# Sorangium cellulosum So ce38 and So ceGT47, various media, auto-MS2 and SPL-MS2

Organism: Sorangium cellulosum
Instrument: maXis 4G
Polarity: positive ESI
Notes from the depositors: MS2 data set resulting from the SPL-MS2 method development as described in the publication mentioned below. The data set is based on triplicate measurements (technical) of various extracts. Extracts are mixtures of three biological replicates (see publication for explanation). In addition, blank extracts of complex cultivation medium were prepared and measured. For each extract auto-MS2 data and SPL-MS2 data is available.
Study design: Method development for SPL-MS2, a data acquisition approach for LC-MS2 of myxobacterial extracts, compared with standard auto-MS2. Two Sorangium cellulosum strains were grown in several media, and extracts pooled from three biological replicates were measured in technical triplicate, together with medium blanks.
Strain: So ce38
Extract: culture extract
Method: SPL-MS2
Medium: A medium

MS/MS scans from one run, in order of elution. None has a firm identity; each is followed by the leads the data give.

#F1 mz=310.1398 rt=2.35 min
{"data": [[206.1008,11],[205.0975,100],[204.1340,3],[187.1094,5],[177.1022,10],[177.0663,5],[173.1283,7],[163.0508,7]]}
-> Candidate ion formulas, none certain: C14H20N3O5+, score 0.27.

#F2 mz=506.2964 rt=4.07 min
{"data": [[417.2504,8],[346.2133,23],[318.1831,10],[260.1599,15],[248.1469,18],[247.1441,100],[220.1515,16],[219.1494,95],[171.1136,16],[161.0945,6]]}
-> Ion formula probably C25H40N5O6+. Confidence 0.68.
Peaks:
- 417.2504 = C22H33N4O4+ (loss of C3H7NO2)
- 346.2133 = C19H28N3O3+ (loss of C6H12N2O3)
- 260.1599 = C11H22N3O4+
- 247.1441 = C14H19N2O2+
- 219.1494 = C13H19N2O+
- 171.1136 = C8H15N2O2+
Structure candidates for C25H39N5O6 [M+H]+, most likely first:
- CCCC(N)C(=O)NC(Cc1ccccc1)C(=O)NC(C(=O)NC(CCC(N)=O)C(=O)OC)C(C)C (in silico): 0.07
- COC(=O)CNC(=O)C(CCCCNC(C)=O)NC(=O)C(Cc1ccccc1)NC(=O)C(N)C(C)C (in silico): 0.03
- something else: 0.90

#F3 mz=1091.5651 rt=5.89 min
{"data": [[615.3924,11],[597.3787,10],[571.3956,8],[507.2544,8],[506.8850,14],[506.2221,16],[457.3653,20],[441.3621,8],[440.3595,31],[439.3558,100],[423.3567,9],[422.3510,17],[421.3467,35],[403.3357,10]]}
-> Ion C53H87O23+, likely [M+H]+ of C53H86O23; structure open. Confidence 0.74.
Peaks:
- 507.2544 = C34H35O4+
- 457.3653 = C30H49O3+
- 439.3558 = C30H47O2+
- 422.3510 = C30H46O+•
- 421.3467 = C30H45O+
- 403.3357 = C30H43+
Structure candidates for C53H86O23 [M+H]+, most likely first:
- Kudzusaponin SA3, CC1OC(OC2C(OC3C(OC4CCC5(C)C(CCC6(C)C5CC=C5C7CC(C)(C)C(O)C(OC8OCC(O)C(O)C8O)C7(C)CCC56C)C4(C)CO)OC(C(=O)O)C(O)C3O)OC(CO)C(O)C2O)C(O)C(O)C1O: 0.38
- something else: 0.62

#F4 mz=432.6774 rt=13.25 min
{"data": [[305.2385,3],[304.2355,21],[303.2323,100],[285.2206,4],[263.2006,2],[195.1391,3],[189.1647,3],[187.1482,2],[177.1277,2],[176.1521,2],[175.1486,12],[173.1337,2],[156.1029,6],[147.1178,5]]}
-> Small ions: 156.1029 C8H14NO2+, 147.1178 C11H15+.

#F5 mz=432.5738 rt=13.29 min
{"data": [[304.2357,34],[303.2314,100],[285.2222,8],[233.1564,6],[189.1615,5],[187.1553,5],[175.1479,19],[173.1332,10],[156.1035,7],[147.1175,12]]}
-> Small ions: 173.1332 C13H17+, 147.1175 C11H15+.

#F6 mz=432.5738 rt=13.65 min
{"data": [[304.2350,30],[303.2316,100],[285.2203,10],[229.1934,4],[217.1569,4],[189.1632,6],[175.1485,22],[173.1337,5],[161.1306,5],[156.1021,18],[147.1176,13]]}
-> Small ions: 173.1337 C13H17+, 147.1176 C11H15+.

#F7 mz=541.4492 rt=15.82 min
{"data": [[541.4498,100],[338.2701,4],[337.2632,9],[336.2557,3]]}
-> Ion formula probably C38H57N2+. Confidence 0.70.
Peaks:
- 541.4498 = C38H57N2+ (precursor)
- 338.2701 = C23H34N2+•
- 337.2632 = C23H33N2+
- 336.2557 = C23H32N2+•
Structure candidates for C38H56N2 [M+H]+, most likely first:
- Sandacrabin A, CC(C)=CCCC(C)=CCCC(C)=CCn1c(C=C(C)CCC=C(C)CCC=C(C)C)nc2cc(C)c(C)cc21: 0.48
- something else: 0.52
